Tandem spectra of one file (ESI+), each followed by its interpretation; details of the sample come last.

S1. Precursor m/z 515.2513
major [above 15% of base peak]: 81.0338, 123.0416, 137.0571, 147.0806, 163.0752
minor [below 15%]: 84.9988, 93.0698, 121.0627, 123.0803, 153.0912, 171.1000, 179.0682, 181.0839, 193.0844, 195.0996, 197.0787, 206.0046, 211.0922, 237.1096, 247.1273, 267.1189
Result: By mass alone: 153.0912 C9H13O2+, 123.0803 C8H11O+, 93.0698 C7H9+, 81.0338 C5H5O+. Eluted at 496 s.

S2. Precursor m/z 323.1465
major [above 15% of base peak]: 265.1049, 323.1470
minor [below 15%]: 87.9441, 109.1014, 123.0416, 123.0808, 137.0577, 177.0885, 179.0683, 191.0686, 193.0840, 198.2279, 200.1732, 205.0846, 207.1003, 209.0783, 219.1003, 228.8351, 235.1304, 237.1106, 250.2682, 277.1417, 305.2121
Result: C15H24NaO6+; most likely C15H24O6 as [M+Na]+. No structure assigned. Confidence 0.86. Eluted at 502 s.
Peak assignments: 109.1014 = C8H13+; 123.0416 = C5H8NaO2+; 123.0808 = C8H11O+; 137.0577 = C6H10NaO2+; 177.0885 = C9H14NaO2+; 179.0683 = C8H12NaO3+; 191.0686 = C9H12NaO3+; 193.0840 = C9H14NaO3+; 209.0783 = C9H14NaO4+; 235.1304 = C12H20NaO3+; 237.1106 = C11H18NaO4+; 265.1049 = C12H18NaO5+; 277.1417 = C14H22NaO4+; 323.1470 = precursor

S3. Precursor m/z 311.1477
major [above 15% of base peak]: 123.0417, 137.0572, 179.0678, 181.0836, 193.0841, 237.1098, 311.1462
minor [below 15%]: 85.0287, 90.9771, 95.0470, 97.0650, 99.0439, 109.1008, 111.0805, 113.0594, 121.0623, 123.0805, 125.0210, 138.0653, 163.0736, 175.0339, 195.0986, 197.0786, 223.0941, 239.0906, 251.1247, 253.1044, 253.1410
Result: C14H24NaO6+; most likely C14H24O6 as [M+Na]+. No structure assigned. Confidence 0.87. Eluted at 495 s.
Peak assignments: 85.0287 = C4H5O2+; 95.0470 = C4H8NaO+; 97.0650 = C6H9O+; 99.0439 = C5H7O2+; 109.1008 = C8H13+; 111.0805 = C7H11O+; 113.0594 = C6H9O2+; 121.0623 = C6H10NaO+; 123.0417 = C5H8NaO2+; 123.0805 = C8H11O+; 125.0210 = C4H6NaO3+; 137.0572 = C6H10NaO2+; 163.0736 = C8H12NaO2+; 179.0678 = C8H12NaO3+; 181.0836 = C8H14NaO3+; 193.0841 = C9H14NaO3+; 195.0986 = C9H16NaO3+; 197.0786 = C8H14NaO4+; 223.0941 = C10H16NaO4+; 237.1098 = C11H18NaO4+; 251.1247 = C12H20NaO4+; 253.1044 = C11H18NaO5+; 253.1410 = C12H22NaO4+; 311.1462 = precursor

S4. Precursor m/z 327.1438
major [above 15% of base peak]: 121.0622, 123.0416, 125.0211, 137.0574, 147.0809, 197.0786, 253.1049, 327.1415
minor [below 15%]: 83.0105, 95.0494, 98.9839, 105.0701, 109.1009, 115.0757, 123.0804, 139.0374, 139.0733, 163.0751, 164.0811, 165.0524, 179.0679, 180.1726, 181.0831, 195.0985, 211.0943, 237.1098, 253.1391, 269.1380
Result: Neutral losses: C6H12O6 to 147.0809. By mass alone: 123.0804 C8H11O+, 115.0757 C6H11O2+, 109.1009 C8H13+, 105.0701 C8H9+, 95.0494 C6H7O+. Eluted at 504 s.

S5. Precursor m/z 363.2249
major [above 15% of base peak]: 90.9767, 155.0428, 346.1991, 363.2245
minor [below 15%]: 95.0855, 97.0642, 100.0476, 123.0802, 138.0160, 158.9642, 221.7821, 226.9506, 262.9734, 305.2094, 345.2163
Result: C18H32N2NaO4+; most likely C18H32N2O4 as [M+Na]+. No structure assigned. Another ion of the same compound would help confirm this. Confidence 0.85. Eluted at 497 s.
Peak assignments: 138.0160 = C4H5NNaO3+; 155.0428 = C4H8N2NaO3+; 346.1991 = C18H29NNaO4+; 363.2245 = precursor

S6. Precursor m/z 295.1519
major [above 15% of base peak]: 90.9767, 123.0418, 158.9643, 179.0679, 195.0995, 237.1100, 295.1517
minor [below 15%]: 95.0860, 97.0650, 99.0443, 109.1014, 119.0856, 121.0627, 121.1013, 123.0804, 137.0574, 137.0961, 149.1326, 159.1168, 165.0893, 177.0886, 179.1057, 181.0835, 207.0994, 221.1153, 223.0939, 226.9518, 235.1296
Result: Ion formula probably C14H24NaO5+. Confidence 0.58. Eluted at 505 s.
Peak assignments: 97.0650 = C6H9O+; 121.1013 = C9H13+; 123.0418 = C5H8NaO2+; 123.0804 = C8H11O+; 137.0574 = C6H10NaO2+; 137.0961 = C9H13O+; 159.1168 = C12H15+; 177.0886 = C9H14NaO2+; 179.0679 = C8H12NaO3+; 181.0835 = C8H14NaO3+; 195.0995 = C9H16NaO3+; 207.0994 = C10H16NaO3+; 221.1153 = C11H18NaO3+; 223.0939 = C10H16NaO4+; 235.1296 = C12H20NaO3+; 237.1100 = C11H18NaO4+; 295.1517 = precursor

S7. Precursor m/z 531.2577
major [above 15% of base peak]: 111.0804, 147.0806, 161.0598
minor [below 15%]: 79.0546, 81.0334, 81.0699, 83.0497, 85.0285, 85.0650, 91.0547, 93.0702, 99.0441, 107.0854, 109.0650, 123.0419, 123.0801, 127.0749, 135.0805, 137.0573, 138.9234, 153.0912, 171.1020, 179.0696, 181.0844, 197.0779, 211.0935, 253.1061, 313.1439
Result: By mass alone: 171.1020 C9H15O3+, 153.0912 C9H13O2+, 135.0805 C9H11O+, 111.0804 C7H11O+. Formula candidates: C27H40NaO9+, score 0.12. Eluted at 504 s.

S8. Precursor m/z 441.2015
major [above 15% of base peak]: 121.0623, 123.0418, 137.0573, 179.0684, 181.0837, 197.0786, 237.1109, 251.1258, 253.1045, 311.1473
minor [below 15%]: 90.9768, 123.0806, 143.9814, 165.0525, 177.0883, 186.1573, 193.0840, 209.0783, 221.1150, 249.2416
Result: Reads as magnesium adduct ion (MgC17H34N2O8Na+). Confidence 0.56. Eluted at 496 s.

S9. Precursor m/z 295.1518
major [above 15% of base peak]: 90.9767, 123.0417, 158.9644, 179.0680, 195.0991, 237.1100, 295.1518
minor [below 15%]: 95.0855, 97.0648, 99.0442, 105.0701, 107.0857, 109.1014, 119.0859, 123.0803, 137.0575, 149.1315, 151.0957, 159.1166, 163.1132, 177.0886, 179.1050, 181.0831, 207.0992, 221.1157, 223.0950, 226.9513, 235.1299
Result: Ion formula probably C14H24NaO5+. Confidence 0.58. Eluted at 494 s.
Peak assignments: 95.0855 = C7H11+; 97.0648 = C6H9O+; 99.0442 = C5H7O2+; 105.0701 = C8H9+; 107.0857 = C8H11+; 109.1014 = C8H13+; 123.0417 = C5H8NaO2+; 123.0803 = C8H11O+; 137.0575 = C6H10NaO2+; 159.1166 = C12H15+; 177.0886 = C9H14NaO2+; 179.0680 = C8H12NaO3+; 179.1050 = C9H16NaO2+; 181.0831 = C8H14NaO3+; 195.0991 = C9H16NaO3+; 207.0992 = C10H16NaO3+; 221.1157 = C11H18NaO3+; 223.0950 = C10H16NaO4+; 235.1299 = C12H20NaO3+; 237.1100 = C11H18NaO4+; 295.1518 = precursor

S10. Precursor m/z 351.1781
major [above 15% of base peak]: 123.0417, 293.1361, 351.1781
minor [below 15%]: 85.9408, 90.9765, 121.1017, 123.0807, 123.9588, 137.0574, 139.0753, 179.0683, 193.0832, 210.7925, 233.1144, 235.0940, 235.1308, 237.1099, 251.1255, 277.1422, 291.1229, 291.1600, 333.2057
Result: C17H28NaO6+; most likely C17H28O6 as [M+Na]+. No structure assigned. Confidence 0.84. Eluted at 498 s.
Peak assignments: 121.1017 = C9H13+; 123.0417 = C5H8NaO2+; 123.0807 = C8H11O+; 137.0574 = C6H10NaO2+; 139.0753 = C8H11O2+; 179.0683 = C8H12NaO3+; 193.0832 = C9H14NaO3+; 233.1144 = C12H18NaO3+; 235.0940 = C11H16NaO4+; 235.1308 = C12H20NaO3+; 237.1099 = C11H18NaO4+; 251.1255 = C12H20NaO4+; 291.1600 = C17H23O4+; 293.1361 = C14H22NaO5+; 351.1781 = precursor

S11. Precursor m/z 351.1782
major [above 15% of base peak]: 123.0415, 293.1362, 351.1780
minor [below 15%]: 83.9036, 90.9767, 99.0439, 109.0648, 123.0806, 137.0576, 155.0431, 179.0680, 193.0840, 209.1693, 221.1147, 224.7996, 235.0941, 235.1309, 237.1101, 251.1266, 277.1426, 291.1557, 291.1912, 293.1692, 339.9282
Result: C17H28NaO6+; most likely C17H28O6 as [M+Na]+. No structure assigned. Confidence 0.83. Eluted at 504 s.
Peak assignments: 99.0439 = C5H7O2+; 109.0648 = C7H9O+; 123.0415 = C5H8NaO2+; 123.0806 = C8H11O+; 137.0576 = C6H10NaO2+; 179.0680 = C8H12NaO3+; 193.0840 = C9H14NaO3+; 221.1147 = C11H18NaO3+; 235.0941 = C11H16NaO4+; 235.1309 = C12H20NaO3+; 237.1101 = C11H18NaO4+; 277.1426 = C16H21O4+; 293.1362 = C14H22NaO5+; 351.1780 = precursor

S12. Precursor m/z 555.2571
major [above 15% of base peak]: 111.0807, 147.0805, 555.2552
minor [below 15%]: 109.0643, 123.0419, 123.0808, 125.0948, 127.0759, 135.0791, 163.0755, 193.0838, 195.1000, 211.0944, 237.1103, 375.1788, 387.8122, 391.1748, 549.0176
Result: Ion formula probably C29H40NaO9+. Confidence 0.64. Eluted at 504 s.
Peak assignments: 109.0643 = C7H9O+; 111.0807 = C7H11O+; 123.0419 = C5H8NaO2+; 123.0808 = C8H11O+; 127.0759 = C7H11O2+; 147.0805 = C10H11O+; 163.0755 = C10H11O2+; 193.0838 = C9H14NaO3+; 195.1000 = C9H16NaO3+; 211.0944 = C9H16NaO4+; 237.1103 = C11H18NaO4+; 375.1788 = C19H28NaO6+; 391.1748 = C21H27O7+; 555.2552 = precursor

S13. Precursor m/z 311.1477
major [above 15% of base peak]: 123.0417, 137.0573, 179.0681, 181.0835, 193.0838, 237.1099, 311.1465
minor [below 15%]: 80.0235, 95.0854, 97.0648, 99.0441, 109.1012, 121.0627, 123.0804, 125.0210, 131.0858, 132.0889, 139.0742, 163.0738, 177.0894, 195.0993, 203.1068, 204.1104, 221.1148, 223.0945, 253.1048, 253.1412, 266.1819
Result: C14H24NaO6+; most likely C14H24O6 as [M+Na]+. No structure assigned. Confidence 0.85. Eluted at 500 s.
Peak assignments: 95.0854 = C7H11+; 97.0648 = C6H9O+; 99.0441 = C5H7O2+; 109.1012 = C8H13+; 121.0627 = C6H10NaO+; 123.0417 = C5H8NaO2+; 123.0804 = C8H11O+; 125.0210 = C4H6NaO3+; 131.0858 = C10H11+; 137.0573 = C6H10NaO2+; 163.0738 = C8H12NaO2+; 177.0894 = C9H14NaO2+; 179.0681 = C8H12NaO3+; 181.0835 = C8H14NaO3+; 193.0838 = C9H14NaO3+; 195.0993 = C9H16NaO3+; 203.1068 = C13H15O2+; 221.1148 = C11H18NaO3+; 223.0945 = C10H16NaO4+; 237.1099 = C11H18NaO4+; 253.1048 = C11H18NaO5+; 253.1412 = C12H22NaO4+; 311.1465 = precursor

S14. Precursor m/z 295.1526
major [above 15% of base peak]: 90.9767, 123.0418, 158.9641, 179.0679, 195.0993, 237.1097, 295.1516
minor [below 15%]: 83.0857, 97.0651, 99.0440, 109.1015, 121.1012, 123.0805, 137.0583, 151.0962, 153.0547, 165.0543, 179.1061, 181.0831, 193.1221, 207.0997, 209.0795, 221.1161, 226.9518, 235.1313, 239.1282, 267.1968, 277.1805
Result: Ion formula probably C14H24NaO5+. Confidence 0.58. Eluted at 499 s.
Peak assignments: 83.0857 = C6H11+; 97.0651 = C6H9O+; 99.0440 = C5H7O2+; 109.1015 = C8H13+; 121.1012 = C9H13+; 123.0418 = C5H8NaO2+; 123.0805 = C8H11O+; 151.0962 = C6H15O4+; 179.0679 = C8H12NaO3+; 179.1061 = C11H15O2+; 181.0831 = C8H14NaO3+; 193.1221 = C12H17O2+; 195.0993 = C9H16NaO3+; 207.0997 = C10H16NaO3+; 235.1313 = C12H20NaO3+; 237.1097 = C11H18NaO4+; 239.1282 = C13H19O4+; 295.1516 = precursor

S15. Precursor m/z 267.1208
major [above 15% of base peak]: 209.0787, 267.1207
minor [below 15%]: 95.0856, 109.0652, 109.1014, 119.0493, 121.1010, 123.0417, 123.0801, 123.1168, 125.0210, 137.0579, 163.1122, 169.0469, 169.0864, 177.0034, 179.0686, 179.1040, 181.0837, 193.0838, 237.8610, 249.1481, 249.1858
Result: C12H20NaO5+; most likely C12H20O5 as [M+Na]+. No structure assigned. Confidence 0.83. Eluted at 498 s.
Peak assignments: 95.0856 = C7H11+; 109.0652 = C7H9O+; 109.1014 = C8H13+; 119.0493 = C8H7O+; 121.1010 = C9H13+; 123.0417 = C5H8NaO2+; 123.0801 = C8H11O+; 123.1168 = C9H15+; 125.0210 = C4H6NaO3+; 137.0579 = C6H10NaO2+; 163.1122 = C11H15O+; 169.0469 = C6H10NaO4+; 169.0864 = C9H13O3+; 179.0686 = C8H12NaO3+; 179.1040 = C9H16NaO2+; 181.0837 = C8H14NaO3+; 193.0838 = C9H14NaO3+; 209.0787 = C9H14NaO4+; 267.1207 = precursor

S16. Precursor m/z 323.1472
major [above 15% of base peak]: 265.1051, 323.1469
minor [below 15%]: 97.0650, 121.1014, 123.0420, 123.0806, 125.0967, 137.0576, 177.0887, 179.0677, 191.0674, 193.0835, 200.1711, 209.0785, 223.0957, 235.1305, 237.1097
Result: C15H24NaO6+; most likely C15H24O6 as [M+Na]+. No structure assigned. Confidence 0.87. Eluted at 497 s.
Peak assignments: 97.0650 = C6H9O+; 121.1014 = C9H13+; 123.0420 = C5H8NaO2+; 123.0806 = C8H11O+; 125.0967 = C8H13O+; 137.0576 = C6H10NaO2+; 177.0887 = C9H14NaO2+; 179.0677 = C8H12NaO3+; 191.0674 = C9H12NaO3+; 193.0835 = C9H14NaO3+; 209.0785 = C9H14NaO4+; 223.0957 = C12H15O4+; 235.1305 = C12H20NaO3+; 237.1097 = C11H18NaO4+; 265.1051 = C12H18NaO5+; 323.1469 = precursor

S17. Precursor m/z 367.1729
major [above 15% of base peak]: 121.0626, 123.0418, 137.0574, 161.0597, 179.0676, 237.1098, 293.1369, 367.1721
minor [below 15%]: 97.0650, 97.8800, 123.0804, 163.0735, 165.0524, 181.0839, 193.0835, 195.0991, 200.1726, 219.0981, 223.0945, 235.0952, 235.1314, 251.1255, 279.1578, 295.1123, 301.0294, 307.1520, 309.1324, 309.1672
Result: C17H28NaO7+; most likely C17H28O7 as [M+Na]+. No structure assigned. Confidence 0.83. Eluted at 504 s.
Peak assignments: 97.0650 = C6H9O+; 121.0626 = C6H10NaO+; 123.0418 = C5H8NaO2+; 123.0804 = C8H11O+; 137.0574 = C6H10NaO2+; 161.0597 = C10H9O2+; 163.0735 = C8H12NaO2+; 165.0524 = C7H10NaO3+; 179.0676 = C8H12NaO3+; 181.0839 = C8H14NaO3+; 193.0835 = C9H14NaO3+; 195.0991 = C9H16NaO3+; 223.0945 = C10H16NaO4+; 235.1314 = C12H20NaO3+; 237.1098 = C11H18NaO4+; 251.1255 = C12H20NaO4+; 293.1369 = C14H22NaO5+; 307.1520 = C15H24NaO5+; 309.1672 = C15H26NaO5+; 367.1721 = precursor

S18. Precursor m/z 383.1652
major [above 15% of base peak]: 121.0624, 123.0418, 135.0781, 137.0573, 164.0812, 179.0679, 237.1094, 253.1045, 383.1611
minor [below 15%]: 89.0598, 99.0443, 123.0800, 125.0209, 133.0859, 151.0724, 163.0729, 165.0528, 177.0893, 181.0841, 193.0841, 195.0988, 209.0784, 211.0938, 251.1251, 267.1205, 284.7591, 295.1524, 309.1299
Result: By mass alone: 133.0859 C6H13O3+, 123.0800 C8H11O+, 89.0598 C4H9O2+. Eluted at 498 s.

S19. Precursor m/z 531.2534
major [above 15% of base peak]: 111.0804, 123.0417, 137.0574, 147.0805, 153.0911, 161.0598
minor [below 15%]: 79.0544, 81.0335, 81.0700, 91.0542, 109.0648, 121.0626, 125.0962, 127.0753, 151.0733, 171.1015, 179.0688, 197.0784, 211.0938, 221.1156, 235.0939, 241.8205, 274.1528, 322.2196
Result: By mass alone: 171.1015 C9H15O3+, 153.0911 C9H13O2+, 111.0804 C7H11O+, 109.0648 C7H9O+, 91.0542 C7H7+. Eluted at 494 s.

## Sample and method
Organism: Escherichia coli
Mass spectrometer: Q Exactive
Preparation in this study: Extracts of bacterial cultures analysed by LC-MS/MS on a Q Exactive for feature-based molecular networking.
Sample metadata: strain: Nissle
Dataset: LC-MS viewer Example Data E. coli Nissel
Tags: LC-MS viewer, Feature-based Molecular Networking, Metabolomics, Test Data, KO Mutant, E. coli Nissel
Repository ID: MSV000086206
